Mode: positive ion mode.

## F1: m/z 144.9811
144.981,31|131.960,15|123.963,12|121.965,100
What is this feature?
Likely inorganic or metal-containing ion. Estimated probability 0.80. RT = 783 s

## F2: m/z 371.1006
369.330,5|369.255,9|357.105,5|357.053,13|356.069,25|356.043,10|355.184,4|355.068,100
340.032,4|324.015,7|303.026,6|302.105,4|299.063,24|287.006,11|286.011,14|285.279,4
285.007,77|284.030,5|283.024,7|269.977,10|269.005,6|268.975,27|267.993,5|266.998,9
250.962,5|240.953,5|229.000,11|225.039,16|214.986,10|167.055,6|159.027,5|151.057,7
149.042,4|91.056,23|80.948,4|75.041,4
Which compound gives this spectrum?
Likely siloxane background ion. Estimated probability 0.95. RT = 787 s

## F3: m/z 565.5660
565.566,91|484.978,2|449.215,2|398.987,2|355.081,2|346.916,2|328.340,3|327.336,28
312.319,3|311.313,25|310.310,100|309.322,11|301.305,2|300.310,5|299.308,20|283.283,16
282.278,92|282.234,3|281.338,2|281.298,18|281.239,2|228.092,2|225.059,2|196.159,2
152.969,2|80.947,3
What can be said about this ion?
Likely N-[2-(hexadecanoylamino)ethyl]octadecanamide, CCCCCCCCCCCCCCCCCC(=O)NCCNC(=O)CCCCCCCCCCCCCCC or a close isomer (C36H72N2O2, [M+H]+). A better scan would help confirm this. Estimated probability 0.74. RT = 788 s.
Candidates for C36H72N2O2 [M+H]+, with the chance of each: N-[2-(hexadecanoylamino)ethyl]octadecanamide, CCCCCCCCCCCCCCCCCC(=O)NCCNC(=O)CCCCCCCCCCCCCCC: 74%; something else: 26%
Peak formulas, by exact mass: 282.278: C18H36NO+; 310.310: C20H40NO+; 327.336: C20H43N2O+; 565.566: C36H73N2O2+ (precursor)

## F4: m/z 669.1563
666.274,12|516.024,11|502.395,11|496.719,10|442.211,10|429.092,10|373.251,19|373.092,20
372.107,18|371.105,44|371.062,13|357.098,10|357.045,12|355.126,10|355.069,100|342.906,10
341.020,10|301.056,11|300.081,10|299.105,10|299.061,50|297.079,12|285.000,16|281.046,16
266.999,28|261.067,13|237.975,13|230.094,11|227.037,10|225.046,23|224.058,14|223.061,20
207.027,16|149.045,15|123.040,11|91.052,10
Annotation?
Likely siloxane background ion. A better scan would help confirm this. Estimated probability 0.93. RT = 790 s

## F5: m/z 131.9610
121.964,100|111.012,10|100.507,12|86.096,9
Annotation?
Likely inorganic or metal-containing ion. A better scan would help confirm this. Estimated probability 0.75. RT = 795 s

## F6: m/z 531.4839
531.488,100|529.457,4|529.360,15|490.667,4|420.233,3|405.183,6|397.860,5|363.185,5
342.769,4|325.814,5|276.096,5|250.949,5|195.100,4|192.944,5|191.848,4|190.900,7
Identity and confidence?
Ion formula C32H64N2NaO2+; adduct and structure open. This ion alone may not settle the call. RT = 799 s

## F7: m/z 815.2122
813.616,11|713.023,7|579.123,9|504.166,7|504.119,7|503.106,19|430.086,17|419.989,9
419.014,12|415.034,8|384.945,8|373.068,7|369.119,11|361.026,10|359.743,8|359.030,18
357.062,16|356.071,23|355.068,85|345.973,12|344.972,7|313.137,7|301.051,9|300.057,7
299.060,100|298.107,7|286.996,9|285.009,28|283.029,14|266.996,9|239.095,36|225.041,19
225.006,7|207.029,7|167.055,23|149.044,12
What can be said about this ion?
Likely siloxane background ion. A better scan would help confirm this. Estimated probability 0.93. RT = 803 s

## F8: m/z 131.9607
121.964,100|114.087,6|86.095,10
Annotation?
Likely inorganic or metal-containing ion. A better scan would help confirm this. Estimated probability 0.74. RT = 808 s

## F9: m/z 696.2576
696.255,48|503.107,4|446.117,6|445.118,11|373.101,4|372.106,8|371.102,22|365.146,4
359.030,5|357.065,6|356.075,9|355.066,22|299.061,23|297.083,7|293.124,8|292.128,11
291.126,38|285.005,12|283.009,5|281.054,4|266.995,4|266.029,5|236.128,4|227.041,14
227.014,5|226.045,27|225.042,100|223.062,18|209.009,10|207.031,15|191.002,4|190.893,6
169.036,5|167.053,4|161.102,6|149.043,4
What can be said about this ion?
Likely siloxane background ion. Estimated probability 0.95. RT = 814 s

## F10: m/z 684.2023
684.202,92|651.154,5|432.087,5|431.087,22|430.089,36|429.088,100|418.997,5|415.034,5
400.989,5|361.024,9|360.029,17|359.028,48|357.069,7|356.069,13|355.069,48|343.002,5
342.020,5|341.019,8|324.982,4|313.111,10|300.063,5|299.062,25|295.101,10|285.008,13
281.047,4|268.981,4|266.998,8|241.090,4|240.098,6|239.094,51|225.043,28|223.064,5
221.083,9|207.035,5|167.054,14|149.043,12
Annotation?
Likely siloxane background ion. Estimated probability 0.95. RT = 817 s

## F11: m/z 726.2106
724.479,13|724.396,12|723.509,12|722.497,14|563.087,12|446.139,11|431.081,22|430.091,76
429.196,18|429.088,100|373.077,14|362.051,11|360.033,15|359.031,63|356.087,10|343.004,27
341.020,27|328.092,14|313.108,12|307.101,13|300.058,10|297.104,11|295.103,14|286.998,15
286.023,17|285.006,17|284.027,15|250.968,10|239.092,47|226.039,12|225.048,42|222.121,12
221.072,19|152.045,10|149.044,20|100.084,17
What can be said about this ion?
Likely siloxane background ion. A better scan would help confirm this. Estimated probability 0.93. RT = 818 s

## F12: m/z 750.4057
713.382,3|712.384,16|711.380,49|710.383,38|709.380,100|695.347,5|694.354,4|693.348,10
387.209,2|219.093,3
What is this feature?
Tentative formulas, best first: C39H60NO13+ (94% of fragment height). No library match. RT = 820 s

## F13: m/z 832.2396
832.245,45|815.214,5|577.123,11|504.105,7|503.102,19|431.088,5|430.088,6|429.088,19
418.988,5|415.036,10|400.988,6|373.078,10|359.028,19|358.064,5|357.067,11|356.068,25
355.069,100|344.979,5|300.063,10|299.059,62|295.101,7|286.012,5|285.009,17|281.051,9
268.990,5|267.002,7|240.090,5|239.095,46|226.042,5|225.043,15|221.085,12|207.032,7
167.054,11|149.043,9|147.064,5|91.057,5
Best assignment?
Likely siloxane background ion. Estimated probability 0.95. RT = 821 s

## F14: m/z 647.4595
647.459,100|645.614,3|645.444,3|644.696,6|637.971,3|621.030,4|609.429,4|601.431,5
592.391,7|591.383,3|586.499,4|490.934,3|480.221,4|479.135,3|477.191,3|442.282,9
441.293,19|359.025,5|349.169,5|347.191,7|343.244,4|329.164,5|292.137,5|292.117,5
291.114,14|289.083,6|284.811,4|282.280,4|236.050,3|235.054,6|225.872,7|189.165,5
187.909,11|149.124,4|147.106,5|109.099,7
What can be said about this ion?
Best ion formula, uncertain: C42H64O3P+. A better scan would help confirm this. RT = 824 s

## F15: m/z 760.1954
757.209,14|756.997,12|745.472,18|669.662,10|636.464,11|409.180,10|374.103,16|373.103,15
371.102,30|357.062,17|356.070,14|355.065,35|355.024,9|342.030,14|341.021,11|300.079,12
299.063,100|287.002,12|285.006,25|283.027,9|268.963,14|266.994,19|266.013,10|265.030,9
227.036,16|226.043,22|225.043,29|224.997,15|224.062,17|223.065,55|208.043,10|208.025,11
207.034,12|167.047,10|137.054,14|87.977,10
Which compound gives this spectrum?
Likely siloxane background ion. A better scan would help confirm this. Estimated probability 0.93. RT = 832 s

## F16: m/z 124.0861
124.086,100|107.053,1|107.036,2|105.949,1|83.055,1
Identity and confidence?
Best ion formula, uncertain: C6H10N3+. A better scan would help confirm this. RT = 837 s

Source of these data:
Organism or sample type: Citrus sinensis
Acquired on: maXis 4G
Preparation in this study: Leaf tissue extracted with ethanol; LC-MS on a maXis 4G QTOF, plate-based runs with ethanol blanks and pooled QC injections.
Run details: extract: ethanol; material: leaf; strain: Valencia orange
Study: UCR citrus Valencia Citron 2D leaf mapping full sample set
